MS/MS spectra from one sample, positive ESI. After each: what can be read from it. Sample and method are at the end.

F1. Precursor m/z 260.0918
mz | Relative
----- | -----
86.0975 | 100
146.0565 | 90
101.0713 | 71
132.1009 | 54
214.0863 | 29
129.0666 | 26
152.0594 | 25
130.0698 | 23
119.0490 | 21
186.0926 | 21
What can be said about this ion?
Ion C14H14NO4+, likely [M+H]+ of C14H13NO4; structure open. tR 164 s.

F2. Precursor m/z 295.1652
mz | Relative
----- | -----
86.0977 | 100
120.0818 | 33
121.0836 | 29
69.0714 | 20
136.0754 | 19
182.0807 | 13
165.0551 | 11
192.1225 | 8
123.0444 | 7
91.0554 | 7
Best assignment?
[M+H]+ of C15H22N2O4; probably Ile-Tyr, CCC(C)C(N)C(=O)NC(Cc1ccc(O)cc1)C(=O)O or a near isomer. Likely class: Carboxylic acids and derivatives. Confidence 0.75. tR 164 s.
Structure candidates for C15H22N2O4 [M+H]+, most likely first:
- Ile-Tyr, CCC(C)C(N)C(=O)NC(Cc1ccc(O)cc1)C(=O)O 0.75
- H-Leu-Tyr-OH, CC(C)CC(N)C(=O)NC(Cc1ccc(O)cc1)C(=O)O 0.09
- none of these 0.16
Peak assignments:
- 192.1225 = C8H18NO4+
- 182.0807 = C9H12NO3+
- 165.0551 = C9H9O3+
- 136.0754 = C8H10NO+
- 123.0444 = C7H7O2+
- 120.0818 = C8H10N+
- 91.0554 = C7H7+
- 86.0977 = C5H12N+

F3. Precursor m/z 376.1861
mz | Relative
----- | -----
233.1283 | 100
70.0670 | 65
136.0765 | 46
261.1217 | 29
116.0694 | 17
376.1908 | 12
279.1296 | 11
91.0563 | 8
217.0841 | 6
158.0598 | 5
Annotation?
Tentatively Pro-Tyr-Pro, O=C(NC(Cc1ccc(O)cc1)C(=O)N1CCCC1C(=O)O)C1CCCN1 or a related isomer (C19H25N3O5, [M+H]+). Confidence 0.64. tR 164 s.
Structure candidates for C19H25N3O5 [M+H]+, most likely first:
- Pro-Tyr-Pro, O=C(NC(Cc1ccc(O)cc1)C(=O)N1CCCC1C(=O)O)C1CCCN1 0.64
- none of these 0.36
Peak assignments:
- 376.1908 = C19H26N3O5+ precursor
- 233.1283 = C13H17N2O2+
- 158.0598 = C10H8NO+
- 136.0765 = C8H10NO+

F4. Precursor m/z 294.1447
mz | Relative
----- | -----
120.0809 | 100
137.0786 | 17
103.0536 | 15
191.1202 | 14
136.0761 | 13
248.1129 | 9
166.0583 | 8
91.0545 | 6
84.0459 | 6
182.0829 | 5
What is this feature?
Ion C14H20N3O4+, likely [M+H]+ of C14H19N3O4; structure open. Confidence 0.99. tR 165 s.
Structure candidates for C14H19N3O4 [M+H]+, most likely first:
- Phe-Ala-Gly, CC(NC(=O)C(N)Cc1ccccc1)C(=O)NCC(=O)O 0.13
- Phe-Gly-Ala, CC(NC(=O)CNC(=O)C(N)Cc1ccccc1)C(=O)O 0.08
- Ala-Phe-Gly, CC(N)C(=O)NC(Cc1ccccc1)C(=O)NCC(=O)O 0.03
- none of these 0.76
Peak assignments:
- 136.0761 = C8H10NO+
- 120.0809 = C8H10N+
- 103.0536 = C8H7+
- 91.0545 = C7H7+

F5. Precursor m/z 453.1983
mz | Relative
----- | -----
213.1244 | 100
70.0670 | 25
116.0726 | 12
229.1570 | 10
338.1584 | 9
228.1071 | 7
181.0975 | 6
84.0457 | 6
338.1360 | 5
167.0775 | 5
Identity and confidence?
The ion is C20H29N4O8+. Likely class: Polypeptides. Confidence 0.97. tR 165 s.
Structure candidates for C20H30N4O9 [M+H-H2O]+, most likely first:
- NC(CCC(=O)O)C(=O)NC(CCC(=O)O)C(=O)N1CCCC1C(=O)N1CCCC1C(=O)O (in silico) 0.21
- none of these 0.79
Peak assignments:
- 338.1360 = C15H20N3O6+
- 229.1570 = C14H19N3+•
- 228.1071 = C7H18NO7+
- 213.1244 = C10H17N2O3+
- 181.0975 = C9H13N2O2+
- 84.0457 = C4H6NO+

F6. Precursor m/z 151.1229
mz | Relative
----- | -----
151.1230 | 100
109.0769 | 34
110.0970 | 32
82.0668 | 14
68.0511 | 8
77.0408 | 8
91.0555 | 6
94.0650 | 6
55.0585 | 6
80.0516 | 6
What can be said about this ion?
Ion formula probably C9H15N2+. Possibly formed in the source. Confidence 0.83. tR 166 s.
Peak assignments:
- 151.1230 = C9H15N2+ precursor
- 110.0970 = C7H12N+ loss of C2H3N
- 109.0769 = C6H9N2+ loss of C3H6
- 94.0650 = C6H8N+ loss of C3H7N
- 91.0555 = C7H7+ loss of C2H8N2

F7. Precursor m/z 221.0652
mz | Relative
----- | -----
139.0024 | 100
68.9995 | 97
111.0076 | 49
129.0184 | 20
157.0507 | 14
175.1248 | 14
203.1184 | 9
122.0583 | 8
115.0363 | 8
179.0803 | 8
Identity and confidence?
Ion formula probably C8H13O7+. This spectrum alone may not be enough to confirm it. Confidence 0.73. tR 166 s.
Structure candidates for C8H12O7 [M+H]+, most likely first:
- 2-(2-ethoxy-2-oxoethyl)-2-hydroxybutanedioic acid, CCOC(=O)CC(O)(CC(=O)O)C(=O)O 0.28
- none of these 0.72
Peak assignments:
- 157.0507 = C7H9O4+ loss of CH2O2 + H2O
- 129.0184 = C5H5O4+ loss of C3H8O3
- 111.0076 = C5H3O3+

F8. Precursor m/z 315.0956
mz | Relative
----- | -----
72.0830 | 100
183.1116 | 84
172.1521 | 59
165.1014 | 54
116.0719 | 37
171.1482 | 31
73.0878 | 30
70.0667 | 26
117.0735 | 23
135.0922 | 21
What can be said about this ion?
Ion formula probably C14H16N2NaO5+. This ion alone may not settle the call. Much of the strong signal is not assigned to this ion. tR 166 s.

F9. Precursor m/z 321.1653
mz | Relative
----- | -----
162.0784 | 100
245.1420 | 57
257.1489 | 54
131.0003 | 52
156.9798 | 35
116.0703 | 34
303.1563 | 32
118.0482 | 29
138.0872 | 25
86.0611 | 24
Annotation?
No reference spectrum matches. Formula: undetermined. Precursor loses H2O to 303.1563, CH2O2 + H2O to 257.1489. By mass alone: 116.0703 C5H10NO2+, 86.0611 C4H8NO+. tR 166 s.

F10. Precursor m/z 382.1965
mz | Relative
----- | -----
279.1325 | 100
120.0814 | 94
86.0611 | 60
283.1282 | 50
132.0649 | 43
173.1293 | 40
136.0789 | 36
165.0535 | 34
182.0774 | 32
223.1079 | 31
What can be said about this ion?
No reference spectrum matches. Formula: undetermined. By mass alone: 132.0649 C5H10NO3+, 120.0814 C8H10N+, 86.0611 C4H8NO+. Commonly read as 120.0814 (phenylalanine immonium), though other structures fit. tR 166 s.

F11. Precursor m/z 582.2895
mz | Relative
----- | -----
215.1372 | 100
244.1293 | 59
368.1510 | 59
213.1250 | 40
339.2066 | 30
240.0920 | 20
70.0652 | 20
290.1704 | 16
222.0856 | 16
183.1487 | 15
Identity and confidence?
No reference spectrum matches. Formula: undetermined. By mass alone: 70.0652 C4H8N+. Commonly read as 70.0652 (proline immonium), though other structures fit. tR 166 s.

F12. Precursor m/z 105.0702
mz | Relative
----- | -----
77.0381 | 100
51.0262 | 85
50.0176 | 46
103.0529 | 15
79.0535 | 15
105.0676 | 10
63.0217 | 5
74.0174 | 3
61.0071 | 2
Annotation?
Ion formula probably C8H9+. This ion alone may not settle the call. tR 167 s.

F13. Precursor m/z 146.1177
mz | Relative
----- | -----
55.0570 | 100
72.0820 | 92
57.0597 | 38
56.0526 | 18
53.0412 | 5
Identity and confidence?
The ion is C7H16NO2+. Much of the strong signal is not assigned to this ion. tR 167 s.

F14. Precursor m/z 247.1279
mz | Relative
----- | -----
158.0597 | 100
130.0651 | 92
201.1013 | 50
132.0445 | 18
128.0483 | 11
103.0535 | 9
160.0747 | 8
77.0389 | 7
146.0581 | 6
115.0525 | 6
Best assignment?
Ion C10H19N2O5+, likely [M+H]+ of C10H18N2O5; structure open. A better scan would help confirm this. Confidence 0.86. tR 167 s.
Structure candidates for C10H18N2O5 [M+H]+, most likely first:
- beta-Aspartylleucine, CC(C)CC(NC(=O)CC(N)C(=O)O)C(=O)O 0.35
- Asp-Ile, CCC(C)C(NC(=O)C(N)CC(=O)O)C(=O)O 0.03
- none of these 0.62
Peak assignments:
- 158.0597 = C10H8NO+ loss of H11NO4
- 132.0445 = C8H6NO+
- 130.0651 = C9H8N+
- 103.0535 = C8H7+
- 77.0389 = C6H5+

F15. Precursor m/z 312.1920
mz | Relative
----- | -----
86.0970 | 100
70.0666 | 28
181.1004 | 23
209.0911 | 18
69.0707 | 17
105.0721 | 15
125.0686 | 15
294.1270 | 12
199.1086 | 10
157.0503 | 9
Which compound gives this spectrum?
Ion formula probably C15H26N3O4+. This ion alone may not settle the call. Confidence 0.58. tR 167 s.
Peak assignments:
- 209.0911 = C10H13N2O3+
- 199.1086 = C9H15N2O3+
- 181.1004 = C14H13+
- 157.0503 = C7H9O4+
- 86.0970 = C5H12N+
- 69.0707 = C5H9+

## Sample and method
Source given for the study: vinegar
MS platform: Agilent 5977B,  TripleTOF5600
Material: commercial vinegar
Study: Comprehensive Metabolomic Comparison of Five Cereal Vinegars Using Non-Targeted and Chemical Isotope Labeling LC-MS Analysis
